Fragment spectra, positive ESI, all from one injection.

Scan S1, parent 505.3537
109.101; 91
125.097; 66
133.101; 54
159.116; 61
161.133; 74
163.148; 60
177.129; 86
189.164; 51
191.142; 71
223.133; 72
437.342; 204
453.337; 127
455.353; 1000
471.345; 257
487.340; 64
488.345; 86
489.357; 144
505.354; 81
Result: Best ion formula, uncertain: C30H49O6+. Another ion of the same compound would help confirm this. Retention 365 s.

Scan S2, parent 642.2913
124.039; 1000 C6H6NO2+
173.134; 84 C13H17+
209.132; 100 C16H17+
223.151; 91
251.180; 336 C19H23+
261.162; 110 C20H21+
269.189; 188 C19H25O+
279.174; 958 C20H23O+
297.185; 566 C20H25O2+
315.197; 93 C20H27O3+
339.195; 205 C22H27O3+
399.219; 187
402.205; 112 C26H28NO3+
410.234; 81
420.218; 173
522.250; 167 C30H36NO7+ (C4H8O4 lost)
540.264; 100 C30H38NO8+ (C4H6O3 lost)
642.290; 371 C34H44NO11+ (precursor)
Result: Tentatively C=C1C(OC(C)=O)CC(OC(=O)c2cccnc2)C(C)(C)C=CC(C)C(=O)C2(OC(C)=O)CC(C)C(OC(C)=O)C2C1OC(C)=O or a related isomer (C34H43NO11, [M+H]+). Likely class: Prenol lipids. Confidence 0.51. Retention 367 s.
Structure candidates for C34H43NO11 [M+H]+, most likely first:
C=C1C(OC(C)=O)CC(OC(=O)c2cccnc2)C(C)(C)C=CC(C)C(=O)C2(OC(C)=O)CC(C)C(OC(C)=O)C2C1OC(C)=O: 27%
C=C1CC(OC(C)=O)C(OC(=O)c2cccnc2)C(C)(C)C=CC(C)C(=O)C2(OC(C)=O)CC(C)C(OC(C)=O)C2C1OC(C)=O: 7%
something else: 66%

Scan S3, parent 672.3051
105.034; 223 C7H5O+
187.076; 250 C12H11O2+
219.102; 220 C13H15O3+
247.097; 227 C14H15O4+
261.112; 286 C15H17O4+
265.159; 382 C19H21O+
283.170; 564 C19H23O2+
293.154; 334 C20H21O2+
301.181; 181 C19H25O3+
311.165; 432 C20H23O3+
321.134; 174 C17H21O6+
325.181; 342 C21H25O3+
343.191; 248 C21H27O4+
371.186; 192 C22H27O5+
385.202; 254
445.224; 218
473.219; 390 C26H33O8+ (C9H13NO4 lost)
533.241; 1000 C28H37O10+ (C7H9NO2 lost)
Result: Tentatively C=C1C(OC(C)=O)C(OC(C)=O)C(=O)C(C)(C)C=CC(C)C(=O)C2(OC(C)=O)CC(C)C(OC(C)=O)C2C1OC(=O)c1ccccc1 or a related isomer (C35H42O12, [M+NH4]+). Confidence 0.52. Retention 367 s.

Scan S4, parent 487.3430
95.084; 55 C7H11+
97.066; 67 C6H9O+
109.101; 124 C8H13+
133.102; 60
159.114; 78
161.134; 65 C12H17+
175.110; 52 C12H15O+
185.132; 74 C14H17+
187.151; 49
221.154; 80 C14H21O2+
371.262; 52 C24H35O3+ (C6H12O2 lost)
435.327; 58
453.331; 76
455.321; 51
469.331; 136 C30H45O4+ (H2O lost)
470.334; 60
471.344; 99
487.343; 1000 C30H47O5+ (precursor)
Result: Best ion formula, uncertain: C30H47O5+. Confidence 0.78. Retention 370 s.

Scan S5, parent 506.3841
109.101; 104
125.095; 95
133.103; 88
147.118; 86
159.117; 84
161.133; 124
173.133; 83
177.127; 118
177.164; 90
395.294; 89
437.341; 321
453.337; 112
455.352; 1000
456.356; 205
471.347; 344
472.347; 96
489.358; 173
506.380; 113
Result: C30H52NO5+; most likely C30H48O5 as [M+NH4]+. No structure assigned. Retention 370 s.

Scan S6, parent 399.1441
189.054; 43 C11H9O3+
209.081; 145 C11H13O4+ (C11H10O3 lost)
217.086; 174 C13H13O3+ (C9H10O4 lost)
218.091; 46
245.081; 1000 C14H13O4+ (C8H10O3 lost)
246.083; 110
277.106; 225 C15H17O5+ (C7H6O2 lost)
283.098; 73 C17H15O4+ (C5H8O3 lost)
311.127; 304 C19H19O4+ (C3H4O3 lost)
312.130; 44
321.112; 44 C20H17O4+ (C2H6O3 lost)
339.122; 201 C20H19O5+ (C2H4O2 lost)
349.105; 151 C21H17O5+ (CH6O2 lost)
381.134; 315 C22H21O6+ (H2O lost)
Result: C22H23O7+; most likely C22H22O7 as [M+H]+. No structure assigned. Confidence 0.86. Retention 373 s.

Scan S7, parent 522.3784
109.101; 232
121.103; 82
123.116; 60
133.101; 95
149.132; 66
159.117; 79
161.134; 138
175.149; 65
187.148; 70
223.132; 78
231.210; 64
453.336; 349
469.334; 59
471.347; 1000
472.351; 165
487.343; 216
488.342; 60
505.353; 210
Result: C30H52NO6+; most likely C30H48O6 as [M+NH4]+. No structure assigned. Retention 374 s.

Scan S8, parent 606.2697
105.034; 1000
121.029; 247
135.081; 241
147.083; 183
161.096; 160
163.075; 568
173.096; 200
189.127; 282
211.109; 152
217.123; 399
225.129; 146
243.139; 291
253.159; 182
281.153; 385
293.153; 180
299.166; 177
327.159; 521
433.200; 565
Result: Ranked ion formulas (unconfirmed): C34H40NO9+ 0.12. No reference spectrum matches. Retention 379 s.

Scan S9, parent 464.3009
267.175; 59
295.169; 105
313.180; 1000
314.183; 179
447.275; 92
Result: Formula: undetermined. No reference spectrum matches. Retention 379 s.

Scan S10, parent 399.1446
149.025; 41 C8H5O3+
189.091; 41 C12H13O2+
209.080; 136 C11H13O4+ (C11H10O3 lost)
217.086; 193 C13H13O3+ (C9H10O4 lost)
245.081; 1000 C14H13O4+ (C8H10O3 lost)
246.084; 108
277.106; 201 C15H17O5+ (C7H6O2 lost)
283.097; 52 C17H15O4+ (C5H8O3 lost)
311.128; 323 C19H19O4+ (C3H4O3 lost)
312.131; 45
321.110; 40 C20H17O4+ (C2H6O3 lost)
339.123; 182 C20H19O5+ (C2H4O2 lost)
349.107; 150 C21H17O5+ (CH6O2 lost)
381.133; 312 C22H21O6+ (H2O lost)
382.137; 53
Result: C22H23O7+; most likely C22H22O7 as [M+H]+. No structure assigned. Confidence 0.86. Retention 380 s.

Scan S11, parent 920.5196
81.070; 211 C6H9+
95.086; 187 C7H11+
97.065; 151 C6H9O+
109.102; 246 C8H13+
119.090; 200
135.115; 245 C10H15+
145.101; 166 C11H13+
147.116; 194 C11H15+
161.134; 157
173.118; 168 C9H17O3+
229.142; 1000 C12H21O4+
239.165; 238 C14H23O3+
259.204; 239 C18H27O+
263.235; 233 C18H31O+
267.159; 169 C15H23O4+
275.202; 176 C18H27O2+
355.280; 295 C21H39O4+
920.518; 368 C45H78NO18+ (precursor)
Result: Best ion formula, uncertain: C45H78NO18+. This scan alone may not settle the call. Confidence 0.80. Retention 381 s.

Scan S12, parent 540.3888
93.072; 555
95.087; 715
107.085; 533 C8H11+
109.103; 1000
119.084; 568 C9H11+
123.115; 469 C9H15+
133.100; 439
135.117; 568 C10H15+
145.100; 456 C11H13+
147.116; 474 C11H15+
149.133; 487 C11H17+
151.113; 437 C10H15O+
159.118; 481 C12H15+
161.133; 433 C12H17+
173.131; 588 C13H17+
175.150; 585
189.162; 404 C14H21+
505.351; 712 C30H49O6+ (H2O + NH3 lost)
Result: C30H54NO7+; most likely C30H50O7 as [M+NH4]+. No structure assigned. This scan alone may not settle the call. Confidence 0.84. Retention 383 s.

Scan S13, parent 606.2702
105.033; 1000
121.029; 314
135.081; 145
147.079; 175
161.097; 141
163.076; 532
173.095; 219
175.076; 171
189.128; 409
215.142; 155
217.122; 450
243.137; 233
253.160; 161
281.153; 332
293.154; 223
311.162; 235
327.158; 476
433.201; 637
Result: Ranked ion formulas (unconfirmed): C34H40NO9+ 0.10. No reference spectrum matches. Retention 386 s.

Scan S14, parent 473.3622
109.101; 168 C8H13+
147.116; 112 C11H15+
161.133; 249 C12H17+
173.134; 108 C13H17+
175.111; 130 C12H15O+
175.149; 138 C13H19+
187.148; 123 C14H19+
189.127; 177 C13H17O+
203.144; 133 C14H19O+
203.178; 151 C15H23+
221.154; 226 C14H21O2+
397.310; 348 C27H41O2+ (C3H8O2 lost)
421.344; 115
437.342; 380 C30H45O2+ (2 H2O lost)
438.346; 134
439.356; 428
455.350; 423 C30H47O3+ (H2O lost)
473.362; 1000 C30H49O4+ (precursor)
Result: Composition C30H49O4+; not identified further. Likely class: Prenol lipids. Confidence 1.00. Retention 386 s.

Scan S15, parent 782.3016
88.074; 92
95.086; 87 C7H11+
105.033; 1000 C7H5O+
175.075; 76 C11H11O2+
191.071; 72 C11H11O3+
217.050; 108 C12H9O4+
295.132; 138 C19H19O3+
313.146; 70
341.137; 261 C20H21O5+
359.149; 125 C20H23O6+
401.171; 69 C26H25O4+
445.165; 77
461.183; 79
583.216; 568 C31H35O11+ (C9H13NO4 lost)
584.215; 125 C30H34NO11+ (C10H14O4 lost)
643.240; 91 C33H39O13+ (C7H9NO2 lost)
705.263; 81
782.312; 132
Result: Best ion formula, uncertain: C40H48NO15+. Confidence 0.53. Retention 387 s.

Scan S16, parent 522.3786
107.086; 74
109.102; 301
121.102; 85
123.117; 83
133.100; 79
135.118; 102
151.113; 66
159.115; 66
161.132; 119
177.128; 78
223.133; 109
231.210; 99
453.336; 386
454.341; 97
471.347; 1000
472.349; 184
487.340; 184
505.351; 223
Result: C30H52NO6+; most likely C30H48O6 as [M+NH4]+. No structure assigned. Retention 389 s.

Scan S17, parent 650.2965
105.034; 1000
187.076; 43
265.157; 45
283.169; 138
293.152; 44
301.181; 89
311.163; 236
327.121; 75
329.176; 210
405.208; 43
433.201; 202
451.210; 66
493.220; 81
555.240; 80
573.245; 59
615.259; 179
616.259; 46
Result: Mass differences fit H2O + NH3 to 615.259. Ranked ion formulas (unconfirmed): C36H44NO10+ 0.17. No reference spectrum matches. Retention 389 s.

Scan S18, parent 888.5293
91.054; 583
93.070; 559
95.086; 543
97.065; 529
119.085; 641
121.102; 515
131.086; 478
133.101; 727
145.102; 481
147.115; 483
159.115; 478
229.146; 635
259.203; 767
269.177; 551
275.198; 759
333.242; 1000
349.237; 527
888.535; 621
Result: By mass alone: 93.070 C7H9+. Formula: undetermined. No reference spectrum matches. Retention 390 s.

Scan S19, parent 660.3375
105.033; 166 C7H5O+
205.121; 64 C13H17O2+
269.153; 74 C18H21O2+
283.168; 282 C19H23O2+
287.162; 78 C18H23O3+
291.084; 85 C15H15O6+
301.179; 347 C19H25O3+
311.163; 263 C20H23O3+
329.174; 606 C20H25O4+
330.178; 82
347.186; 617 C20H27O5+
348.188; 83
385.092; 70 C20H17O8+
423.216; 69 C26H31O5+
427.102; 62
451.212; 159
469.222; 1000 C27H33O7+ (C8H17NO4 lost)
470.225; 195
Result: Best ion formula, uncertain: C35H50NO11+. Another ion of the same compound would help confirm this. Confidence 0.54. Retention 391 s.

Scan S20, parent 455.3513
109.101; 48 C8H13+
121.101; 45
147.115; 35
161.131; 39 C12H17+
163.113; 26 C11H15O+
175.146; 49 C13H19+
189.163; 44 C14H21+
205.158; 26 C14H21O+
217.159; 27 C15H21O+
229.158; 31 C16H21O+
397.306; 58 C27H41O2+ (C3H6O lost)
419.327; 59 C30H43O+ (2 H2O lost)
420.325; 28
421.342; 26
437.341; 282 C30H45O2+ (H2O lost)
438.345; 64
439.354; 27
455.352; 1000 C30H47O3+ (precursor)
Result: C30H47O3+; most likely C30H46O3 as [M+H]+. No structure assigned. Confidence 0.75. Retention 391 s.

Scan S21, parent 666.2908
105.034; 1000 C7H5O+
165.091; 82 C10H13O2+
175.076; 67 C11H11O2+
203.070; 132 C12H11O3+
255.100; 76 C16H15O3+
271.170; 82 C18H23O2+
281.153; 162 C19H21O2+
299.163; 358 C19H23O3+
309.147; 79 C20H21O3+
317.175; 96 C19H25O4+
327.159; 360 C20H23O4+
345.169; 151 C20H25O5+
421.199; 136 C26H29O5+
449.195; 282 C27H29O6+
467.206; 111 C27H31O7+ (C9H13NO4 lost)
571.232; 144 C34H35O8+ (C2H9NO3 lost)
589.243; 98 C34H37O9+ (C2H7NO2 lost)
631.254; 154 C36H39O10+ (H2O + NH3 lost)
Result: C36H44NO11+; most likely C36H40O11 as [M+NH4]+. No structure assigned. This scan alone may not settle the call. Confidence 0.90. Retention 392 s.

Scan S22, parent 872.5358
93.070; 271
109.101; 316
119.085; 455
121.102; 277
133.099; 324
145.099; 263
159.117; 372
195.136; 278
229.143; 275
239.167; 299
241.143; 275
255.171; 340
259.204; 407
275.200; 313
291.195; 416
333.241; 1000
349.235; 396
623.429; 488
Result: Formula: undetermined. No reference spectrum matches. Retention 393 s.

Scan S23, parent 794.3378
105.033; 359 C7H5O+
171.116; 156 C13H15+
265.158; 333 C19H21O+
283.169; 255 C19H23O2+
293.153; 1000 C20H21O2+
311.163; 902 C20H23O3+
329.173; 156 C20H25O4+
343.188; 151 C21H27O4+
353.173; 623 C22H25O4+
371.185; 426 C22H27O5+
413.195; 699 C24H29O6+
431.205; 484
473.218; 217
533.239; 238 C28H37O10+
535.231; 227
595.254; 168 C33H39O10+ (C9H13NO4 lost)
655.274; 361 C35H43O12+ (C7H9NO2 lost)
794.340; 245 C42H52NO14+ (precursor)
Result: Tentatively Trigoheterin B, C=C(C)C1(OC(C)=O)C(OC(=O)c2ccccc2)C(C)C2(O)C(C(OC(C)=O)C3(C)OC4(C(OC(=O)c5ccccc5)C(C)CC24)C3OC(C)=O)C1OC(C)=O or a related isomer (C42H48O14, [M+NH4]+). Confidence 0.51. Retention 396 s.

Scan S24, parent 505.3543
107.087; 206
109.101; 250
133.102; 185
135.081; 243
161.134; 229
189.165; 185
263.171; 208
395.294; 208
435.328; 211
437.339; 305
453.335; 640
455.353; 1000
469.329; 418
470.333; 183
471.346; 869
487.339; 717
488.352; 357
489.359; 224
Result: Best ion formula, uncertain: C30H49O6+. Another ion of the same compound would help confirm this. Retention 397 s.

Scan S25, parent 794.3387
105.034; 214 C7H5O+
265.158; 297 C19H21O+
283.169; 236 C19H23O2+
293.153; 1000 C20H21O2+
311.163; 758 C20H23O3+
325.178; 161 C21H25O3+
329.174; 150 C20H25O4+
343.189; 138 C21H27O4+
353.174; 586 C22H25O4+
371.185; 374 C22H27O5+
413.196; 841
431.206; 442 C24H31O7+
473.216; 336
533.239; 277 C28H37O10+
535.231; 289 C31H35O8+
595.254; 236 C33H39O10+ (C9H13NO4 lost)
655.276; 507 C35H43O12+ (C7H9NO2 lost)
794.338; 442 C42H52NO14+ (precursor)
Result: Tentatively Trigoheterin B, C=C(C)C1(OC(C)=O)C(OC(=O)c2ccccc2)C(C)C2(O)C(C(OC(C)=O)C3(C)OC4(C(OC(=O)c5ccccc5)C(C)CC24)C3OC(C)=O)C1OC(C)=O or a related isomer (C42H48O14, [M+NH4]+). Confidence 0.51. Retention 398 s.

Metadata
Species: Euphorbia cyparissias
MS platform: Maxis II q-TOF
Preparation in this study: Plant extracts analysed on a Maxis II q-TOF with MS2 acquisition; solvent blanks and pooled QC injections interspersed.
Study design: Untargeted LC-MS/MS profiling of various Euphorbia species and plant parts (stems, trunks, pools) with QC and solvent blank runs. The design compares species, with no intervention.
Study: Various plant parts
